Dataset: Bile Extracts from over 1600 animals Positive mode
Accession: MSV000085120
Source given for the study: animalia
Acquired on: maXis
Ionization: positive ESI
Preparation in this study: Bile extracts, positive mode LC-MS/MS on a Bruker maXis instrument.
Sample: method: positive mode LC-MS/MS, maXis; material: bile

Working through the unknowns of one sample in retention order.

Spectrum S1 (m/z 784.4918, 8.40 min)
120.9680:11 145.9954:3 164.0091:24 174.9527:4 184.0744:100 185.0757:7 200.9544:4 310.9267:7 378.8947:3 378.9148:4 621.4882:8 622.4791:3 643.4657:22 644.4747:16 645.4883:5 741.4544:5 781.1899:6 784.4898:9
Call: Best ion formula, uncertain: C43H72NNaO8P+. Class: Glycerophospholipids.
Peak formulas, by exact mass: 120.9680 = C2H2O4P+ | 164.0091 = C2H8NNaO4P+ | 784.4898 = C43H72NNaO8P+ precursor

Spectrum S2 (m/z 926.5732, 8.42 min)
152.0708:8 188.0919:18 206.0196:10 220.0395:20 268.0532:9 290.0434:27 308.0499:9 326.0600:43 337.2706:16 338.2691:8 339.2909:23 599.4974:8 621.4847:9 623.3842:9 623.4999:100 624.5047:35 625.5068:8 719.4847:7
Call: Best ion formula, uncertain: C49H85NO13P+. Class: Glycerophospholipids.
Peak formulas, by exact mass: 152.0708 = C8H10NO2+ | 188.0919 = C8H14NO4+ | 338.2691 = C20H36NO3+ | 339.2909 = C21H39O3+ | 623.3842 = C34H55O10+ | 719.4847 = C38H72O10P+

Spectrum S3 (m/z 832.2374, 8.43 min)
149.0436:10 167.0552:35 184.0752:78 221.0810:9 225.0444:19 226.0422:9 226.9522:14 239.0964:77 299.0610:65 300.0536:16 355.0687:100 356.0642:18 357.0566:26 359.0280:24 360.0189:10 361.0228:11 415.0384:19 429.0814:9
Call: Reads as siloxane background ion.

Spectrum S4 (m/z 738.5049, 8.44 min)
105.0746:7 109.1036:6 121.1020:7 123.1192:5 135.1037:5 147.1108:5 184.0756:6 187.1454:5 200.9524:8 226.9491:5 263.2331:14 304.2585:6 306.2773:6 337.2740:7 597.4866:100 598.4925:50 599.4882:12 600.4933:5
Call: Ion formula C41H73NO8P+; adduct and structure open.

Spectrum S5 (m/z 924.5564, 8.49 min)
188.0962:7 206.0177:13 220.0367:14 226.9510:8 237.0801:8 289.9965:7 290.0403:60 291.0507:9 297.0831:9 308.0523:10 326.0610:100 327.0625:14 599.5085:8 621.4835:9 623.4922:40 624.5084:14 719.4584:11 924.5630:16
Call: Ion C47H84NNaO13P+, likely [M+Na]+ of C47H84NO13P; structure open. Class: Glycerophospholipids. This ion alone may not settle the call.
Peak formulas, by exact mass: 206.0177 = C4H10NNaO5P+ | 290.0403 = C8H14NNaO7P+ | 291.0507 = C14H11O7+ | 599.5085 = C39H67O4+ | 924.5630 = C47H84NNaO13P+ precursor

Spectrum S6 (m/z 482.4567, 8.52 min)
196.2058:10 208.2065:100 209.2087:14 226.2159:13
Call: Likely the lipid Cer 30:1;O2 (C30H59NO3, [M+H]+).
Peak formulas, by exact mass: 196.2058 = C13H26N+ | 208.2065 = C14H26N+ | 226.2159 = C14H28NO+

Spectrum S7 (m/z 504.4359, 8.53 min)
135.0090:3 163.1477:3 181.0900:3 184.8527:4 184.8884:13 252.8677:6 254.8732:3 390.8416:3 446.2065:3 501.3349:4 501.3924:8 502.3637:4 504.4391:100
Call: Ion formula C30H59NNaO3+; adduct and structure open. This ion alone may not settle the call.

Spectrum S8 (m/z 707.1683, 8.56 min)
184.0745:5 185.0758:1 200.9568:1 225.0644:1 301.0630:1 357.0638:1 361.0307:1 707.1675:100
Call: Reads as siloxane background ion. This scan alone may not settle the call.

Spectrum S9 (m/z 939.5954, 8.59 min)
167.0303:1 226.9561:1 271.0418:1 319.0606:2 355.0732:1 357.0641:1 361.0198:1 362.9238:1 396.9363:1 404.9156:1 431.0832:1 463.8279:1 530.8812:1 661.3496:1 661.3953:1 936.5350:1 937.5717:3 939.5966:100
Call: Best ion formula, uncertain: C51H88O13P+. This scan alone may not settle the call.

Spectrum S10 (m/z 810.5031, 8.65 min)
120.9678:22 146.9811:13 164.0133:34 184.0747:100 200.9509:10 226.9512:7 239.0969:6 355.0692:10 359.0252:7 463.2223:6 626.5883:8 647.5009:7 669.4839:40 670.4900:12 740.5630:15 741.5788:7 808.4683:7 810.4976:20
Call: Ion formula C45H74NNaO8P+; adduct and structure open. Class: Glycerophospholipids. This scan alone may not settle the call.
Peak formulas, by exact mass: 120.9678 = C2H2O4P+ | 146.9811 = C2H5NaO4P+ | 810.4976 = C45H74NNaO8P+ precursor

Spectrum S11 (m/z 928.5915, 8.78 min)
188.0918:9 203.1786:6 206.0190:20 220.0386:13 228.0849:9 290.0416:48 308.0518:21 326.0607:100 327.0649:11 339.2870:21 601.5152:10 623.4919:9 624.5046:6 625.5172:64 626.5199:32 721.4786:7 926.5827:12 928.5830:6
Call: Best ion formula, uncertain: C49H87NO13P+. This scan alone may not settle the call.
Peak formulas, by exact mass: 188.0918 = C8H14NO4+ | 203.1786 = C15H23+ | 290.0416 = C10H13NO7P+ | 928.5830 = C49H87NO13P+ precursor

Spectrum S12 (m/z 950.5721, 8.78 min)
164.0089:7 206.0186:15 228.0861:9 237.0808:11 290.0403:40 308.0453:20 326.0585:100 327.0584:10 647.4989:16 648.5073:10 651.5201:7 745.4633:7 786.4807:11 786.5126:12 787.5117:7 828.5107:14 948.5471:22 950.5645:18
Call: Ion C49H86NNaO13P+, likely [M+Na]+ of C49H86NO13P; structure open. Class: Glycerophospholipids.
Candidates for C49H86NO13P [M+Na]+, with the chance of each: CCCCCC=CCC=CCC=CCC=CCCCC(=O)OC(COC(=O)CCCCCCCC=CCCCCCCCC)COP(=O)(O)OCCNCC1(O)OCC(O)C(O)C1O (in silico) 16% | CCCCCC=CCC=CCC=CCC=CCCCC(=O)OCC(COP(=O)(O)OCCNCC1(O)OCC(O)C(O)C1O)OC(=O)CCCCCCCC=CCCCCCCCC (in silico) 3% | none of these 81%
Peak formulas, by exact mass: 164.0089 = C2H8NNaO4P+ | 206.0186 = C4H10NNaO5P+ | 290.0403 = C8H14NNaO7P+ | 950.5645 = C49H86NNaO13P+ precursor

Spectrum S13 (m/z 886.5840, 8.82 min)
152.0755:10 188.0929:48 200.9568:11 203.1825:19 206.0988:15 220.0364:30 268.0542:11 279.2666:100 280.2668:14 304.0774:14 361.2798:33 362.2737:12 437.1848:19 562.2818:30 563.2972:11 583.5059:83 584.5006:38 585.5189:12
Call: Formula: undetermined. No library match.

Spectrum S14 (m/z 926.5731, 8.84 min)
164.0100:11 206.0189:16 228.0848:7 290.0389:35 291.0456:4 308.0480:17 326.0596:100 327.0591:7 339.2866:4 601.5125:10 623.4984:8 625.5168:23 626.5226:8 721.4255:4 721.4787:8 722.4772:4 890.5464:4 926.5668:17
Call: Ion C49H85NO13P+, likely [M+H]+ of C49H84NO13P; structure open. This scan alone may not settle the call.
Candidates for C49H84NO13P [M+H]+, with the chance of each: CCC=CCC=CCC=CCC=CCC=CCC=CCCC(=O)OC(COC(=O)CCCCCCCCCCCCCCC)COP(=O)(O)OCCNCC1(O)OCC(O)C(O)C1O 40% | none of these 60%
Peak formulas, by exact mass: 164.0100 = C4H7NO4P+ | 926.5668 = C49H85NO13P+ precursor

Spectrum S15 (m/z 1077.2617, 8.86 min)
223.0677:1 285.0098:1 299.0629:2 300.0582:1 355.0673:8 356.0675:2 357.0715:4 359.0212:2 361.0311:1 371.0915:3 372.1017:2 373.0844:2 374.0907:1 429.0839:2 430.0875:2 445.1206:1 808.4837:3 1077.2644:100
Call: Reads as siloxane background ion.

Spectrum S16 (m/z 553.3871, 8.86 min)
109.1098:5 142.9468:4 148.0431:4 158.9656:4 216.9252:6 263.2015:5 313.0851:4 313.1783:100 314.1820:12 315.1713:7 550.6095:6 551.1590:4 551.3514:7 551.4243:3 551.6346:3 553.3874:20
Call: Ion formula C30H58NaO5S+; adduct and structure open. This ion alone may not settle the call.

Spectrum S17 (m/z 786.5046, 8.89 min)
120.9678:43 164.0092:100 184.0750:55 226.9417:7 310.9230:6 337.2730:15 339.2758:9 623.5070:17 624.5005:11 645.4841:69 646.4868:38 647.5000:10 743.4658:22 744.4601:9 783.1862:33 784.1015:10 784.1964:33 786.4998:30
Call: Best ion formula, uncertain: C45H73NO8P+.

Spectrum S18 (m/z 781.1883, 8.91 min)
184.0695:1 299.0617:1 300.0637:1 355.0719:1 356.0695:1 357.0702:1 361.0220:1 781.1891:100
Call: Reads as siloxane background ion.

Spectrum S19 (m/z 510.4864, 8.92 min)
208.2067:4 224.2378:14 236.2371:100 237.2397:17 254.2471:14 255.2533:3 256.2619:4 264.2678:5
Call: Likely the lipid Cer 32:1;O2 (C32H63NO3, [M+H]+).
Peak formulas, by exact mass: 224.2378 = C15H30N+ | 236.2371 = C16H30N+ | 254.2471 = C16H32NO+ | 264.2678 = C18H34N+

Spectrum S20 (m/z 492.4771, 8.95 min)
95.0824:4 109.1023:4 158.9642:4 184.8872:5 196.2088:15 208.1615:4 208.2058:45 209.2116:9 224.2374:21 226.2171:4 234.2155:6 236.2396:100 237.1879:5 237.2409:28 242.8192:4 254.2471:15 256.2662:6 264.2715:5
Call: A weak lead: Cer 32:1;O2, C32H63NO3, [M+H-H2O]+. This ion alone may not settle the call.
Peak formulas, by exact mass: 208.2058 = C14H26N+ | 224.2374 = C15H30N+ | 226.2171 = C14H28NO+ | 236.2396 = C16H30N+ | 254.2471 = C16H32NO+

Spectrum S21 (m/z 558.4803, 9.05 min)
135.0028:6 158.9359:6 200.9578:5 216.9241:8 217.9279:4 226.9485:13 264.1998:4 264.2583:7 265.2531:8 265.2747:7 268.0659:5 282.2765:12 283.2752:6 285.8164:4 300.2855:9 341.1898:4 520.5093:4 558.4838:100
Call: Best ion formula, uncertain: C34H65NNaO3+. This ion alone may not settle the call.

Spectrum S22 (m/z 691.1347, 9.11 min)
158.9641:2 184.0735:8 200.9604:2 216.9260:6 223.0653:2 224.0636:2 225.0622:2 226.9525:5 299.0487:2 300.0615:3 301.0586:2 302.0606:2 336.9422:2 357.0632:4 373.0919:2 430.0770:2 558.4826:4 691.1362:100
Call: Reads as inorganic or metal-containing ion. This scan alone may not settle the call.

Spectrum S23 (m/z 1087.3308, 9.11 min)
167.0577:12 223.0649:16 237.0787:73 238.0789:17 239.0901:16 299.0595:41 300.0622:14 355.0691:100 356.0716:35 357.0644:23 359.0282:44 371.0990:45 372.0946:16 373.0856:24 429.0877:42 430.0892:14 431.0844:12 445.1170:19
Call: Reads as siloxane background ion.

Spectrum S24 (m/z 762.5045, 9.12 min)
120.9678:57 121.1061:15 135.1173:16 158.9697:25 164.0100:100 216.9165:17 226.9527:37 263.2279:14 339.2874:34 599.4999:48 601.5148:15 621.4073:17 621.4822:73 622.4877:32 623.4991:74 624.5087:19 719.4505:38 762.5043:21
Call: Best ion formula, uncertain: C41H74NNaO8P+. Class: Glycerophospholipids.
Peak formulas, by exact mass: 120.9678 = C2H2O4P+ | 135.1173 = C10H15+ | 339.2874 = C19H40NaO3+ | 621.4073 = C39H58O4P+ | 719.4505 = C38H67NNaO8P+• | 762.5043 = C41H74NNaO8P+ precursor

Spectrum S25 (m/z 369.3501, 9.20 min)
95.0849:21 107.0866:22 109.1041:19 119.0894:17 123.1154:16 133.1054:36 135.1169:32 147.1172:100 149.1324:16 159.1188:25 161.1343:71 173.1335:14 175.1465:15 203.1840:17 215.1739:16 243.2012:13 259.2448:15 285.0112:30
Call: Ion formula C27H45+; adduct and structure open. Some main peaks are unassigned, so the spectrum may be mixed.
